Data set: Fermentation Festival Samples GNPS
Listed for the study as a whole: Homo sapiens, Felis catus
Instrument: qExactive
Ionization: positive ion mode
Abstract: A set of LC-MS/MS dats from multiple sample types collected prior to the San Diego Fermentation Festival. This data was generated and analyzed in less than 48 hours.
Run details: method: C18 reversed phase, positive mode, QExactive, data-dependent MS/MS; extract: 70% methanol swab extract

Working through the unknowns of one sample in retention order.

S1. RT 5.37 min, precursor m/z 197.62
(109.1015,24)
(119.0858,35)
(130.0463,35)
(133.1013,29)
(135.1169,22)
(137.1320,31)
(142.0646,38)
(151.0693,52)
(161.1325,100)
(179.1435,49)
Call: No confident match or formula.

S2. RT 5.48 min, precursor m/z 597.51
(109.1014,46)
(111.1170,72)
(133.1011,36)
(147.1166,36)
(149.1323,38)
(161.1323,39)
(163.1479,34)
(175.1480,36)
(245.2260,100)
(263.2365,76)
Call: Low-mass fragments fit 163.1479 C12H19+, 161.1323 C12H17+, 149.1323 C11H17+, 147.1166 C11H15+, 133.1011 C10H13+, 111.1170 C8H15+, 109.1014 C8H13+.

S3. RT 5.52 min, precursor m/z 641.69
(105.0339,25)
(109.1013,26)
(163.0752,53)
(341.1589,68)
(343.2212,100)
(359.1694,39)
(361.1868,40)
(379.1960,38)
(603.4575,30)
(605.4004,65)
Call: Low-mass fragments fit 109.1013 C8H13+.

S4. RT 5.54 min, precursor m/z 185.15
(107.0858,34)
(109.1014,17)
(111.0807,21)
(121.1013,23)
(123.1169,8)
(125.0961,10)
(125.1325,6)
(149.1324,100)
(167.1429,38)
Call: No annotation.

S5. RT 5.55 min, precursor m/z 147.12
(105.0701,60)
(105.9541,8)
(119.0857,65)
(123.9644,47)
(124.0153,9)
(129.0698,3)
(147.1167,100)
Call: Unknown.

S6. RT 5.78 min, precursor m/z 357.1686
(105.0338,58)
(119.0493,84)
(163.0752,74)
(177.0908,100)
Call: Not annotated.

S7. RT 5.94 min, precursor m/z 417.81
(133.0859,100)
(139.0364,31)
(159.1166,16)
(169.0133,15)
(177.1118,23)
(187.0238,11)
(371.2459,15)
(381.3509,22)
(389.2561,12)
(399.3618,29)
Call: Low-mass fragments fit 159.1166 C12H15+, 133.0859 C6H13O3+. Possible markers: 133.0859 (polyethylene glycol unit).

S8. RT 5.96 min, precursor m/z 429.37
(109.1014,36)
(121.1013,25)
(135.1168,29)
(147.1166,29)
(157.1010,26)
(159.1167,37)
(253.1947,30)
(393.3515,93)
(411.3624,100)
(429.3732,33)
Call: Low-mass fragments fit 159.1167 C12H15+, 157.1010 C12H13+, 147.1166 C11H15+, 135.1168 C10H15+, 109.1014 C8H13+.

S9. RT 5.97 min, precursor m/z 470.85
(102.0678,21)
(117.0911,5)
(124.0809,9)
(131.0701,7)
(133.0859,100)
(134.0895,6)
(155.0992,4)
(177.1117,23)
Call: Low-mass fragments fit 133.0859 C6H13O3+, 131.0701 C6H11O3+, 117.0911 C6H13O2+. Possible markers: 133.0859 (polyethylene glycol unit).

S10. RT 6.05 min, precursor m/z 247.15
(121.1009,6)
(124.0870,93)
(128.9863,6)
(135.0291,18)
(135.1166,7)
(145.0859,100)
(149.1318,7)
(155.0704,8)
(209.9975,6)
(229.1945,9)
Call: Low-mass fragments fit 149.1318 C11H17+, 135.1166 C10H15+.

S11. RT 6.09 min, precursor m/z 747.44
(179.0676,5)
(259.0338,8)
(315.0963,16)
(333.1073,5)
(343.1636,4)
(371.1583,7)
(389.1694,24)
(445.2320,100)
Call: Unassigned.

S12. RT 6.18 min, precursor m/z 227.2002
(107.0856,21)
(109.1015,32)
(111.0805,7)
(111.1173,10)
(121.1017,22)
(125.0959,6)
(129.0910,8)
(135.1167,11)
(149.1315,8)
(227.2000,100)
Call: Low-mass fragments fit 129.0910 C7H13O2+, 125.0959 C8H13O+, 111.1173 C8H15+, 111.0805 C7H11O+, 109.1015 C8H13+.

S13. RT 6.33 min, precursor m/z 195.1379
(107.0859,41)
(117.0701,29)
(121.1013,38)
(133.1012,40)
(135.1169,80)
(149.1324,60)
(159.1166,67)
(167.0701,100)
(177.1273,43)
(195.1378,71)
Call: Low-mass fragments fit 149.1324 C11H17+, 135.1169 C10H15+, 133.1012 C10H13+, 107.0859 C8H11+.

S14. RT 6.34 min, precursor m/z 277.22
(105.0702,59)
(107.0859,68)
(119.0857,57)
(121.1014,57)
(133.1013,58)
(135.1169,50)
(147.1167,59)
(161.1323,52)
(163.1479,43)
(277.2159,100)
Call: No annotation.

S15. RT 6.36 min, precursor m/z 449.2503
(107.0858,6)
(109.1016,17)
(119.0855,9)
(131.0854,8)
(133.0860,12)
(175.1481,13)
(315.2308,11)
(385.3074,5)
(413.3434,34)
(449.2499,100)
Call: Low-mass fragments fit 133.0860 C6H13O3+, 131.0854 C10H11+, 119.0855 C9H11+, 109.1016 C8H13+, 107.0858 C8H11+. Possible markers: 133.0860 (polyethylene glycol unit).

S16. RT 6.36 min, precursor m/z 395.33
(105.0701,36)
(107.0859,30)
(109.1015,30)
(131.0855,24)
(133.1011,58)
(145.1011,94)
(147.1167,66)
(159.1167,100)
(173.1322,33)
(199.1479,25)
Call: Low-mass fragments fit 173.1322 C13H17+, 159.1167 C12H15+, 147.1167 C11H15+, 145.1011 C11H13+, 133.1011 C10H13+, 131.0855 C10H11+, 109.1015 C8H13+, 107.0859 C8H11+, 105.0701 C8H9+.

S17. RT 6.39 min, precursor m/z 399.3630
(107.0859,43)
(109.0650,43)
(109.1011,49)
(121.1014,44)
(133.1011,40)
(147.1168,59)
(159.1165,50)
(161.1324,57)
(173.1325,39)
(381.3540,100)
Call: Low-mass fragments fit 173.1325 C13H17+, 161.1324 C12H17+, 159.1165 C12H15+, 147.1168 C11H15+, 133.1011 C10H13+, 109.1011 C8H13+, 109.0650 C7H9O+, 107.0859 C8H11+.

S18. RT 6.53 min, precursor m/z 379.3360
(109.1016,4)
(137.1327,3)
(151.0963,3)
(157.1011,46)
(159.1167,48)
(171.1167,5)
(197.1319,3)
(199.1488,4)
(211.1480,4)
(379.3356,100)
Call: Low-mass fragments fit 171.1167 C13H15+, 159.1167 C12H15+, 157.1011 C12H13+, 137.1327 C10H17+, 109.1016 C8H13+.

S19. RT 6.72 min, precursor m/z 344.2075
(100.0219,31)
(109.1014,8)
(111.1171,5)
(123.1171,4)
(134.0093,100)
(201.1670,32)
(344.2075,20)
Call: Low-mass fragments fit 109.1014 C8H13+.

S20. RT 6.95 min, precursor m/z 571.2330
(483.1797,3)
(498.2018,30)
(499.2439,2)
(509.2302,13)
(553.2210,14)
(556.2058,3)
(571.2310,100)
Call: Unassigned.

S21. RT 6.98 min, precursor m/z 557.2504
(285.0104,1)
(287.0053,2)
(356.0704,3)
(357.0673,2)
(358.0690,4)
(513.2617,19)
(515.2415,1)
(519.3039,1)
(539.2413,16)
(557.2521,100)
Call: Unknown.

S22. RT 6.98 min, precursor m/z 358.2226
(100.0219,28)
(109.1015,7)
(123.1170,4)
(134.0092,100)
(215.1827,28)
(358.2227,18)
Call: Low-mass fragments fit 109.1015 C8H13+.

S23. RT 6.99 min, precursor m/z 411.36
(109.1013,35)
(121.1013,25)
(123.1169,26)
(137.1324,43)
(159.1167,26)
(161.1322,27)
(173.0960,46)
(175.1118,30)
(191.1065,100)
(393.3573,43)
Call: Low-mass fragments fit 161.1322 C12H17+, 159.1167 C12H15+, 137.1324 C10H17+, 123.1169 C9H15+, 109.1013 C8H13+.

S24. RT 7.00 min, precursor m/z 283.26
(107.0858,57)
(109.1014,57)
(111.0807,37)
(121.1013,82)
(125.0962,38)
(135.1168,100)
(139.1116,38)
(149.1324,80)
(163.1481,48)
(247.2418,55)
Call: Unassigned.

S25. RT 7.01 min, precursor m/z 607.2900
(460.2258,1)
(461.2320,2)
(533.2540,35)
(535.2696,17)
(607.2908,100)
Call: No confident match or formula.

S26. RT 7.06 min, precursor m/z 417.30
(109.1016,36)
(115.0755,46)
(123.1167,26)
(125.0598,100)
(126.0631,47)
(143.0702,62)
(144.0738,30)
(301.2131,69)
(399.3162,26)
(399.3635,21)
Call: Low-mass fragments fit 143.0702 C7H11O3+, 125.0598 C7H9O2+, 123.1167 C9H15+, 115.0755 C6H11O2+, 109.1016 C8H13+.

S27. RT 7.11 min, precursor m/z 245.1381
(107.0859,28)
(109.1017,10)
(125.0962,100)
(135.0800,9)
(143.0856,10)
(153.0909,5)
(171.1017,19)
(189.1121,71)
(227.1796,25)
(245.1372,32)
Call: Low-mass fragments fit 171.1017 C9H15O3+, 125.0962 C8H13O+, 109.1017 C8H13+, 107.0859 C8H11+.

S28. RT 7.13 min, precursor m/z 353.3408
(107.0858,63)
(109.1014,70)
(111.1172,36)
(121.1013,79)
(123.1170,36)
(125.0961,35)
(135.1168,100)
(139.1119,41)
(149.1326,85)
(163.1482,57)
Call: Low-mass fragments fit 149.1326 C11H17+, 139.1119 C9H15O+, 135.1168 C10H15+, 125.0961 C8H13O+, 123.1170 C9H15+, 111.1172 C8H15+, 109.1014 C8H13+, 107.0858 C8H11+.

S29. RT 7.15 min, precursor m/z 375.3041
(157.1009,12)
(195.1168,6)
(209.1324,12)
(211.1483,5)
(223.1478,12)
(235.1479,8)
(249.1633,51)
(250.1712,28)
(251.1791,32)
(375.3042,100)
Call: Low-mass fragments fit 157.1009 C12H13+.

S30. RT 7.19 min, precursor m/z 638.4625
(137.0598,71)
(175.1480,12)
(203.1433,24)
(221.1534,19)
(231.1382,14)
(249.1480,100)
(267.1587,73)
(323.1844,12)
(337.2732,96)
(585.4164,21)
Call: Low-mass fragments fit 137.0598 C8H9O2+.
